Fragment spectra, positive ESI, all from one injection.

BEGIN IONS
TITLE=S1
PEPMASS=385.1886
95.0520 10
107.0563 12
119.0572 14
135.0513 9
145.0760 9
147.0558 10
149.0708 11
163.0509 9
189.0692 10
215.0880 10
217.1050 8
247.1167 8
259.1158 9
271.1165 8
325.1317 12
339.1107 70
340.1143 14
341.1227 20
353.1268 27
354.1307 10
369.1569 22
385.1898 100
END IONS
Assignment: No formula scored well. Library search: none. Elutes at 2.4 min.

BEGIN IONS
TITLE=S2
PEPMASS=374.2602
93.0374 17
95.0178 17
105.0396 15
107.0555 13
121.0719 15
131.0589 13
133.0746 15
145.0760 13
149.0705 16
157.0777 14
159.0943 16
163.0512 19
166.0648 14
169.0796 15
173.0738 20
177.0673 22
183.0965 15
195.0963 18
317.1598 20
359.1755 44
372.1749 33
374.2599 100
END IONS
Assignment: Low-mass fragments fit 149.0705 C8H9N2O+. No formula scored well. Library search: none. Elutes at 1.0 min.

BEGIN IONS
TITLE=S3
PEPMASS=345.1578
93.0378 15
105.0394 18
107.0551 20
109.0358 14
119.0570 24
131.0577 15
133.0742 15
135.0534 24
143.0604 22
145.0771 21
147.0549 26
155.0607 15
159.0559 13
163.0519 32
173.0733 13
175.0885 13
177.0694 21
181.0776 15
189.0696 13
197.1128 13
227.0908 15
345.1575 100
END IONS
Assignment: Low-mass fragments fit 155.0607 C10H7N2+, 147.0549 C8H7N2O+. No formula scored well. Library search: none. Elutes at 1.9 min.

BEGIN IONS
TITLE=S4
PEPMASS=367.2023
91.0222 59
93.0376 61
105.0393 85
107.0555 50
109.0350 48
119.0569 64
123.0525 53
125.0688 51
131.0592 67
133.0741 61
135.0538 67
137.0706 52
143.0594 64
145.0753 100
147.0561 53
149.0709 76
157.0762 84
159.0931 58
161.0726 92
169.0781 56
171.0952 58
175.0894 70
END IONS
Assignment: Likely formula C22H26N2O3 ([M+H]+, ion C22H27N2O3+). Much of the strong signal is not assigned to this ion. Elutes at 1.1 min.

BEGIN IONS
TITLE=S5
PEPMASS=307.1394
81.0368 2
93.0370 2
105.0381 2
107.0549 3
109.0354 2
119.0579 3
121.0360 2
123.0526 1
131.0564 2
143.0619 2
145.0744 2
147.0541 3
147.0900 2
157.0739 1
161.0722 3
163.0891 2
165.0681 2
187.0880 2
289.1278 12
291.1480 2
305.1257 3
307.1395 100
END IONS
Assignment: Losses from the precursor: H2O to 289.1278. Formula candidates: C13H23O8+, score 0.32. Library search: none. Elutes at 0.6 min.

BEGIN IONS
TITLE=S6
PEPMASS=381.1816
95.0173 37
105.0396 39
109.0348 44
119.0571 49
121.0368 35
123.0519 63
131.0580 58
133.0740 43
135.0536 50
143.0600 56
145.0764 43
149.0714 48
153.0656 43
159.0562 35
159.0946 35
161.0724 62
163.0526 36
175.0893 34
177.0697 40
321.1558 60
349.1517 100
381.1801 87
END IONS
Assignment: Likely formula C22H24N2O4 ([M+H]+, ion C22H25N2O4+). Elutes at 0.6 min.

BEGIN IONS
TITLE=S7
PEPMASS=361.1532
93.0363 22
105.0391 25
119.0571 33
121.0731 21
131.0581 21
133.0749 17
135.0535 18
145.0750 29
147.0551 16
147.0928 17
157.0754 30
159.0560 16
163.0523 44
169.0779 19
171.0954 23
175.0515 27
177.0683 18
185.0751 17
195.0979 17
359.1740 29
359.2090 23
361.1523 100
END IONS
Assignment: No formula scored well. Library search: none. Elutes at 1.2 min.

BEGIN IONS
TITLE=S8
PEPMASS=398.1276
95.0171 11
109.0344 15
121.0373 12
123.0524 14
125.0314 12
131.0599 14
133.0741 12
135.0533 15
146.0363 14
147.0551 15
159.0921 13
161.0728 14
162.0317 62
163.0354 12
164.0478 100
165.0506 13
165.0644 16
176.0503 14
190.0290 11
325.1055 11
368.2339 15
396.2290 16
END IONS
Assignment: No formula scored well. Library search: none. Elutes at 0.3 min.

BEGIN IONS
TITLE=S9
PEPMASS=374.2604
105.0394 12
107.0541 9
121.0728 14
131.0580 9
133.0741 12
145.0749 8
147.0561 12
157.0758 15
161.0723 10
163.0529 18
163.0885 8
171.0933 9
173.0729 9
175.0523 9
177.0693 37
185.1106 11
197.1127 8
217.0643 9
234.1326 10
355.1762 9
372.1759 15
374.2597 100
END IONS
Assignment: No formula scored well. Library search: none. Elutes at 2.1 min.

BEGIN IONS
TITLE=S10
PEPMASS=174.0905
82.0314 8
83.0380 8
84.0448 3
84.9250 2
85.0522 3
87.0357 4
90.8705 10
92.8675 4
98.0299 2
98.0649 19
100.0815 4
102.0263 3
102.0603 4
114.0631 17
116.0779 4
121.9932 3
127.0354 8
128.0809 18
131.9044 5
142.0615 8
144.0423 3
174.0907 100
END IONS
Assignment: Low-mass fragments fit 84.0448 C4H6NO+. Commonly read as 84.0448 (glutamate or glutamine fragment), though other structures fit. No formula scored well. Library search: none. Elutes at 0.3 min.

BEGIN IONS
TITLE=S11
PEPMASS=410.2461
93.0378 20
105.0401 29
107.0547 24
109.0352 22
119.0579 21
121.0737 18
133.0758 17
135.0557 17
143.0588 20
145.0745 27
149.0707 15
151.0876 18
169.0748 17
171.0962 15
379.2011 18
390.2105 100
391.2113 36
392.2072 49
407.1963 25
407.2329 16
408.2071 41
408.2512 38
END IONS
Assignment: No formula scored well. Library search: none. Elutes at 1.0 min.

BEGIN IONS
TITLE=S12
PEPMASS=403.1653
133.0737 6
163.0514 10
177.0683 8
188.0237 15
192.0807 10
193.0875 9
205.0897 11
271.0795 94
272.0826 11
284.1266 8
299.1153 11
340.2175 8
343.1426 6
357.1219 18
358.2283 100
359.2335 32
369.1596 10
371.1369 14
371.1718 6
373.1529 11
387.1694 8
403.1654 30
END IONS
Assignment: Losses from the precursor: CH2O to 373.1529, C2H6O to 357.1219. No formula scored well. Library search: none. Elutes at 1.4 min.

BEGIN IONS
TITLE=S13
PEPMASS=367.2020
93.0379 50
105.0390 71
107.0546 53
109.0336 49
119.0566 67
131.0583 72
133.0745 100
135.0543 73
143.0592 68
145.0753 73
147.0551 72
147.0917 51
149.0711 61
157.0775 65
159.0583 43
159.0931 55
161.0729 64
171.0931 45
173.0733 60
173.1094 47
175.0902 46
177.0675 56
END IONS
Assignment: Likely formula C22H26N2O3 ([M+H]+, ion C22H27N2O3+). Elutes at 1.6 min.

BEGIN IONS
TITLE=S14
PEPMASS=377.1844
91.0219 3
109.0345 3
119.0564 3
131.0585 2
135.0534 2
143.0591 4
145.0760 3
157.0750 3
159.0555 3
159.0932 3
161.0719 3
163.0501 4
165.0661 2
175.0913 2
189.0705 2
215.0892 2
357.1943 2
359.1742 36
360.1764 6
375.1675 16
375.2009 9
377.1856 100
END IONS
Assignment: Losses from the precursor: H2O to 359.1742. No formula scored well. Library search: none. Elutes at 1.0 min.

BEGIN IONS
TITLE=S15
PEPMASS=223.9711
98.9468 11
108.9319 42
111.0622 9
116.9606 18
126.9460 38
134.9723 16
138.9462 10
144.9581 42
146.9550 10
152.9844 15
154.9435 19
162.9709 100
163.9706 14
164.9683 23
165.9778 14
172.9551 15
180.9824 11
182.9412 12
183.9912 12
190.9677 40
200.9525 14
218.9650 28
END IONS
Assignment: Reads as inorganic or metal-containing ion. Confidence 0.80. Elutes at 0.2 min.

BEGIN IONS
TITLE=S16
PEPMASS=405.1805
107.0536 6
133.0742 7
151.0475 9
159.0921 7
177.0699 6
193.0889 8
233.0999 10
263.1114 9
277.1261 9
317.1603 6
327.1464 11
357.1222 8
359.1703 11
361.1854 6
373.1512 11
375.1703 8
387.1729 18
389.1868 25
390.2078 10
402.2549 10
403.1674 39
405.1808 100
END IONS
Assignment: Ion formula probably C24H25N2O4+. This scan alone may not settle the call. Elutes at 0.9 min.

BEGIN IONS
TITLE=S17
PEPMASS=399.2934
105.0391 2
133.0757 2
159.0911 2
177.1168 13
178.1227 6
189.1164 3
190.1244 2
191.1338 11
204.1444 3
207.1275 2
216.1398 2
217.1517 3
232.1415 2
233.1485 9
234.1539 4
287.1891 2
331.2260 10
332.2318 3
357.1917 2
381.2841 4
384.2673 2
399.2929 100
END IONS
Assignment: No formula scored well. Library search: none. Elutes at 2.4 min.

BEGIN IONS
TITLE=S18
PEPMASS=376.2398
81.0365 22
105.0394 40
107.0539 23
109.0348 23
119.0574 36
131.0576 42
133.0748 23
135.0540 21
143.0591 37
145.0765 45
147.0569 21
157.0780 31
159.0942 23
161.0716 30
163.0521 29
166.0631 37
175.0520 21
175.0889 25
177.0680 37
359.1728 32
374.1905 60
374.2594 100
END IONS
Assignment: No formula scored well. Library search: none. Elutes at 1.2 min.

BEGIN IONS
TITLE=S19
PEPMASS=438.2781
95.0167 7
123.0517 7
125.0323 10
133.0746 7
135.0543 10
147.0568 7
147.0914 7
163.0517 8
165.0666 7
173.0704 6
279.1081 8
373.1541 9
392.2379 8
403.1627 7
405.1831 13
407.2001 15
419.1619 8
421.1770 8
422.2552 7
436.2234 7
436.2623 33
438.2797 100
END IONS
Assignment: No formula scored well. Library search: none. Elutes at 0.4 min.

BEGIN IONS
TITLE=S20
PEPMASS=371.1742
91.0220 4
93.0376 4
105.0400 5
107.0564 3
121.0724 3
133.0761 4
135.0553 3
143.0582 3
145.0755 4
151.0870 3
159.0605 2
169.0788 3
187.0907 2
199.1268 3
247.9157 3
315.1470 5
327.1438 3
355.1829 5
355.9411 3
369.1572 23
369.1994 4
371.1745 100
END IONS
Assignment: Low-mass fragments fit 151.0870 C8H11N2O+. No formula scored well. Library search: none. Elutes at 1.7 min.

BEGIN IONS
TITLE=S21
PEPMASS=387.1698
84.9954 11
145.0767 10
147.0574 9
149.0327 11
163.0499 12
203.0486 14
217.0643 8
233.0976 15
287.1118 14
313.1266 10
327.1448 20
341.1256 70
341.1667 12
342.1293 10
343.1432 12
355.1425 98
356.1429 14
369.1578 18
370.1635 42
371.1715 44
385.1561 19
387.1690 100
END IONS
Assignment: Reads as metal adduct ion. Confidence 0.56. Elutes at 2.1 min.

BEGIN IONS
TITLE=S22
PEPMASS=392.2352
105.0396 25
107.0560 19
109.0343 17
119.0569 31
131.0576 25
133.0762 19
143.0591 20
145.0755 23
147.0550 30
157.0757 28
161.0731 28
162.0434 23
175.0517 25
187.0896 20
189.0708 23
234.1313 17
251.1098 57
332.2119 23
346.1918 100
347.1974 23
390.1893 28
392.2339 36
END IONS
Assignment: Losses from the precursor: C2H6O to 346.1918. Low-mass fragments fit 147.0550 C8H7N2O+. No formula scored well. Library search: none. Elutes at 0.5 min.

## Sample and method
Organism or sample type: Lobophytum sp.
MS platform: maXis
Study design: Extracts of soft corals of the genus Lobophytum collected at Sabang Island were profiled by LC-MS/MS for diterpenes (cembranoids) and analysed by molecular networking.
Material: soft coral extract
Title: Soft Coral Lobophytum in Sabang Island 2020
